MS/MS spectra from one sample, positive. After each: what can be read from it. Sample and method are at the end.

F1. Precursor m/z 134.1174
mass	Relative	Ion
134.1176	77.1	C6H16NO2+ (precursor)
116.1072	4.5	C6H14NO+ (H2O lost)
116.0708	15.9
102.0917	100.0	C5H12NO+ (CH4O lost)
102.0554	8.7
98.0969	5.5	C6H12N+ (2 H2O lost)
88.0398	2.9
74.9383	2.2
74.0607	81.4	C3H8NO+ (C3H8O lost)
What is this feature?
Likely formula C6H15NO2 ([M+H]+, ion C6H16NO2+). tR 63 s.
Possible structures for C6H15NO2 [M+H]+ (probability): 2-(propylamino)propane-1,1-diol, CCCNC(C)C(O)O, p=9%; CC(C)NC(C)C(O)O (in silico), p=5%; something else, p=86%

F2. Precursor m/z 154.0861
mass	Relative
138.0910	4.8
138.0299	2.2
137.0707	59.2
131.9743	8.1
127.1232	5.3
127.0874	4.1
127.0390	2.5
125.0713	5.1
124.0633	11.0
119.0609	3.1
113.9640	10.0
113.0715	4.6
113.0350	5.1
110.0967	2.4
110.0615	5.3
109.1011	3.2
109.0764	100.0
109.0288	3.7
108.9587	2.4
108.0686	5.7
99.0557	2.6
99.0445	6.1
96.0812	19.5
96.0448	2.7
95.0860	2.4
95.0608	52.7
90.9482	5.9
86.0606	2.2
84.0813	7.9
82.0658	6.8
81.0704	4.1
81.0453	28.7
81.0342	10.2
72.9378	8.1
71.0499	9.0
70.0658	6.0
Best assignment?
Tentative composition C8H12NO2+. Much of the strong signal is not assigned to this ion. tR 64 s.

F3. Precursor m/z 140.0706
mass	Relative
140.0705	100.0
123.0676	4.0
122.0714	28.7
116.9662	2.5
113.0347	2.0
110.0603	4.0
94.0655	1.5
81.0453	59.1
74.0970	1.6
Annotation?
Tentative composition C7H10NO2+. tR 65 s.

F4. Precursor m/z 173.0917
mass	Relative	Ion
173.0920	74.3	C7H13N2O3+ (precursor)
167.9717	2.9
156.1017	2.7
156.0658	3.5
155.0811	4.5	C7H11N2O2+ (H2O lost)
154.9665	2.1
149.9610	6.2
147.1128	6.0
141.0770	5.9
131.9505	3.7
130.0864	9.4	C6H12NO2+ (HNCO lost)
130.0500	6.6	C5H8NO3+ (C2H5N lost)
129.1022	4.7	C6H13N2O+ (CO2 lost)
128.0707	8.5	C6H10NO2+ (CH3NO lost)
128.0343	12.5	C5H6NO3+ (C2H7N lost)
127.0868	15.6	C6H11N2O+ (CH2O2 lost)
116.0707	2.2
114.0552	7.3	C5H8NO2+ (C2H5NO lost)
113.0713	15.7	C5H9N2O+ (C2H4O2 lost)
108.9586	3.7
102.0553	2.4
101.0712	2.2
100.0761	2.5
98.9846	12.9
90.9482	5.2
86.0606	9.3	C4H8NO+ (C3H5NO2 lost)
84.0814	13.7	C5H10N+ (C2H3NO3 lost)
84.0450	13.2	C4H6NO+ (C3H7NO2 lost)
83.0609	5.8	C4H7N2+ (C3H6O3 lost)
82.0658	2.1
74.0608	4.3	C3H8NO+ (C4H5NO2 lost)
72.9377	3.5
72.0815	30.8	C4H10N+
72.0452	3.6
71.9300	2.0
70.0658	100.0	C4H8N+
Which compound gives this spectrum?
Likely formula C7H12N2O3 ([M+H]+, ion C7H13N2O3+). tR 67 s.

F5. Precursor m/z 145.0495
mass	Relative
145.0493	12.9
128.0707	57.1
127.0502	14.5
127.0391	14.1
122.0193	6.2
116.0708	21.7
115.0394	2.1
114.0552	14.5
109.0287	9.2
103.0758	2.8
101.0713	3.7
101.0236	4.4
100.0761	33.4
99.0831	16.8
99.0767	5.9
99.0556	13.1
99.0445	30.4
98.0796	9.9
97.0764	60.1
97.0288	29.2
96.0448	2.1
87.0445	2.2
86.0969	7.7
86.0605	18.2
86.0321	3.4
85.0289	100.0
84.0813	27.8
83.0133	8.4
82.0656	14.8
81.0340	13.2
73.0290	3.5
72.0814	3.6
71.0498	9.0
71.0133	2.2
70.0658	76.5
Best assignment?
Neutral losses: H2O to 127.0391, CH2O2 to 99.0445, C2H4O2 to 85.0289, CH2O2 + H2O to 81.0340. Low-mass fragments fit 127.0391 C6H7O3+, 99.0556 C4H7N2O+, 99.0445 C5H7O2+, 97.0288 C5H5O2+, 85.0289 C4H5O2+, 83.0133 C4H3O2+, 82.0656 C5H8N+, 81.0340 C5H5O+. tR 69 s.

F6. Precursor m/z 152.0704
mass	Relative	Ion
136.0758	4.7
136.0503	10.5
136.0391	6.7	C7H6NO2+ (CH4 lost)
135.0915	4.7
135.0639	18.2
135.0549	3.3
135.0438	3.0
126.0552	10.1	C6H8NO2+ (C2H2 lost)
125.0709	8.4
125.0347	12.4
123.0919	4.4
113.0349	3.1
111.0809	2.0
111.0747	2.4
111.0562	2.8
111.0443	4.3	C6H7O2+ (C2H3N lost)
110.0610	18.5	C6H8NO+ (C2H2O lost)
109.1015	2.1
109.0763	10.1
109.0475	9.0
108.0448	12.5	C6H6NO+ (C2H4O lost)
107.0859	4.8
107.0607	5.0
107.0495	3.1
99.0444	8.1	C5H7O2+ (C3H3N lost)
95.0607	3.7
95.0245	7.1
93.0705	2.8
83.0610	5.2
82.0657	100.0	C5H8N+ (C3H2O2 lost)
81.0341	2.2
80.0501	4.5	C5H6N+ (C3H4O2 lost)
79.0550	3.3
71.0500	2.9
71.0135	2.5
Which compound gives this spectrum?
Tentative composition C8H10NO2+. tR 69 s.

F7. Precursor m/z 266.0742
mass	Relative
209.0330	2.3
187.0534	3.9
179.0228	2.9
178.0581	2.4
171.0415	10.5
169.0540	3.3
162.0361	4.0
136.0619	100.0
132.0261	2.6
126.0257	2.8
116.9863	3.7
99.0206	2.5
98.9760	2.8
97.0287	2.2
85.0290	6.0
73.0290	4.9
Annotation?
Low-mass fragments fit 136.0619 C5H6N5+, 85.0290 C4H5O2+. Possible markers: 136.0619 (protonated adenine). tR 69 s.

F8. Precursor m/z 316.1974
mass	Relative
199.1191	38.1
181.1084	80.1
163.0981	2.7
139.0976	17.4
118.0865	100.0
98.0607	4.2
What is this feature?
Low-mass fragments fit 139.0976 C6H11N4+. tR 73 s.

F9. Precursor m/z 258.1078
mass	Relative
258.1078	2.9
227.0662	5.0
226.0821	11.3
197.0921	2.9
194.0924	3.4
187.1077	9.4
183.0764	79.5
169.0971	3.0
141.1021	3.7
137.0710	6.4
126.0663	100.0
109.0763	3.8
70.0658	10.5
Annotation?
Candidate ion formulas, none certain: C10H16N3O5+ 0.33. Neutral losses: CH4O to 226.0821, C2H5NO2 to 183.0764, C5H8O4 to 126.0663. Low-mass fragments fit 137.0710 C7H9N2O+, 126.0663 C5H8N3O+. tR 73 s.

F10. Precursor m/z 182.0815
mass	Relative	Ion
182.0812	100.0	C9H12NO3+ (precursor)
164.1081	8.5
164.0706	27.3	C9H10NO2+ (H2O lost)
152.0706	33.3	C8H10NO2+ (CH2O lost)
151.0629	3.5
146.0964	2.7
146.0601	4.2	C9H8NO+ (2 H2O lost)
140.1018	48.2
139.0978	16.4
138.0550	19.1	C7H8NO2+ (C2H4O lost)
136.0757	25.4	C8H10NO+ (CH2O2 lost)
134.0603	1.7
133.0524	2.6
127.0940	2.7
126.0907	1.7
123.0751	5.9
123.0640	12.4
123.0445	2.9	C7H7O2+ (C2H5NO lost)
122.0799	3.6
122.0715	3.9
122.0605	15.1	C7H8NO+ (C2H4O2 lost)
119.0494	1.9	C8H7O+ (CH5NO2 lost)
118.0653	5.1	C8H8N+ (CH2O2 + H2O lost)
111.0749	3.7
110.0716	7.5
109.0526	5.1	C6H7NO+•
108.0811	3.8	C7H10N+ (C2H2O3 lost)
108.0447	2.7	C6H6NO+ (C3H6O2 lost)
98.0801	6.6
98.0727	2.0
97.0765	5.4
96.0448	3.0	C5H6NO+ (C4H6O2 lost)
91.0547	1.8
87.0446	2.1	C4H7O2+ (C5H5NO lost)
82.0490	3.2
81.0453	6.1
Annotation?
Tentative composition C9H12NO3+. tR 75 s.

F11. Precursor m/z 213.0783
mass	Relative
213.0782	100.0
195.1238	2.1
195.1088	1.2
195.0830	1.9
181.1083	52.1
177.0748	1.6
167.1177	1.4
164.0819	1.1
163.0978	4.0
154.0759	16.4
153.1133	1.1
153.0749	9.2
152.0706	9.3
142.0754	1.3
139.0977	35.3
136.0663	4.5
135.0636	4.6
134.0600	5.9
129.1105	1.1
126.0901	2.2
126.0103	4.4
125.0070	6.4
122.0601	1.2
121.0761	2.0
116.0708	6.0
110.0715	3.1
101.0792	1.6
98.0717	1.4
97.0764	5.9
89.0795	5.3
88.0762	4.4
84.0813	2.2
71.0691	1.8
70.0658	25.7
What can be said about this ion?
Low-mass fragments fit 163.0978 C8H11N4+, 139.0977 C6H11N4+, 134.0600 C8H8NO+, 97.0764 C5H9N2+. tR 76 s.

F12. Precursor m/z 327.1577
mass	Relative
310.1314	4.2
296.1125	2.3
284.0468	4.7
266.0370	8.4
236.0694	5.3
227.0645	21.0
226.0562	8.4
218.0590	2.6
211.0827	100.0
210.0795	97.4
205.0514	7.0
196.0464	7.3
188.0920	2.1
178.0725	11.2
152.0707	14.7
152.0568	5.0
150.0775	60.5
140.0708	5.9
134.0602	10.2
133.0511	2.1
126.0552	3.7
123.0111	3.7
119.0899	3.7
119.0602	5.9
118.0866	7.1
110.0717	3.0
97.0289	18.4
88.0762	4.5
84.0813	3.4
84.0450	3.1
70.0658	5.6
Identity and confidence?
Low-mass fragments fit 152.0707 C8H10NO2+, 150.0775 C6H8N5+, 140.0708 C7H10NO2+, 119.0602 C7H7N2+, 118.0866 C5H12NO2+, 97.0289 C5H5O2+. tR 76 s.

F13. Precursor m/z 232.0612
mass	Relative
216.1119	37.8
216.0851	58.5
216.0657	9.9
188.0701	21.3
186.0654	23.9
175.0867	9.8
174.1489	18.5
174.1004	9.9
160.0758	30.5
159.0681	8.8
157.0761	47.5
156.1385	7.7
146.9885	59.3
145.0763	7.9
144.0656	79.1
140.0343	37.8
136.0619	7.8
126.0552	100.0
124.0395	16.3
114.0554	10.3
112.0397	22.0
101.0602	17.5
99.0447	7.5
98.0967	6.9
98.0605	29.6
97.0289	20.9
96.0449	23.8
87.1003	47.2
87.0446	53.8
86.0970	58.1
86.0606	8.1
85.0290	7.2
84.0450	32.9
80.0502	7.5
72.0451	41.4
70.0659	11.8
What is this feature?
Low-mass fragments fit 140.0343 C6H6NO3+, 136.0619 C5H6N5+, 126.0552 C6H8NO2+, 124.0395 C6H6NO2+, 112.0397 C5H6NO2+, 99.0447 C5H7O2+, 97.0289 C5H5O2+, 96.0449 C5H6NO+, 85.0290 C4H5O2+, 84.0450 C4H6NO+. Possible markers: 84.0450 (glutamate or glutamine fragment). tR 77 s.

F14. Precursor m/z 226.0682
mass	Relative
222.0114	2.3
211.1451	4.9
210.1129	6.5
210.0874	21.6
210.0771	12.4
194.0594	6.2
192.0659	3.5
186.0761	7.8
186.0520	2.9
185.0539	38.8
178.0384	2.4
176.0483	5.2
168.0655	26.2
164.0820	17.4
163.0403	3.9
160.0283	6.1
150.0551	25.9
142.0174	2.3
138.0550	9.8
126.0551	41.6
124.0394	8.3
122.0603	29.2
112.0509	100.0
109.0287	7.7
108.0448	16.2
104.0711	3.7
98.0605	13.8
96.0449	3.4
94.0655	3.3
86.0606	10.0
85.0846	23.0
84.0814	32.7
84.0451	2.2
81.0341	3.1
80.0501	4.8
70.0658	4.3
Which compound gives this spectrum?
Tentative composition C8H13NNaO5+. Another ion of the same compound would help confirm this. tR 78 s.

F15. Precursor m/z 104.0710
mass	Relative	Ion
104.0710	16.6	C4H10NO2+ (precursor)
87.0446	19.8	C4H7O2+ (NH3 lost)
86.0606	100.0	C4H8NO+ (H2O lost)
Identity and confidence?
Tentatively 3-aminoisobutanoic acid, CC(CN)C(=O)O or a related isomer (C4H9NO2, [M+H]+). tR 80 s.
Possible structures for C4H9NO2 [M+H]+ (probability): 3-aminoisobutanoic acid, CC(CN)C(=O)O, p=26%; something else, p=74%

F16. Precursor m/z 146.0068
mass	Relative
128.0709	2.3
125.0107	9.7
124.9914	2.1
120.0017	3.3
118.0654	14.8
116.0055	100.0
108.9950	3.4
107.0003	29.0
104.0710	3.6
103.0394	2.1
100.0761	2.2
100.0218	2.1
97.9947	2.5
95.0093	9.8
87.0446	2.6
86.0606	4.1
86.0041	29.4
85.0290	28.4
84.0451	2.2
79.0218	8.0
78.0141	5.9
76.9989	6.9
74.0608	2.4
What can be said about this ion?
No annotation. tR 86 s.

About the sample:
Organism: Streptomyces sp. 11-1-2
Acquired on: Q Exactive
Sample metadata: strain: 11-1-2; material: agar culture ethyl acetate extract; time: 14 days; medium: yeast extract-malt extract-starch agar; genotype: wild type
Dataset: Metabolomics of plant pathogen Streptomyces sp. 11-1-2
Keywords: Streptomyces, Phytotoxin, Plant pathogen, metabolomics
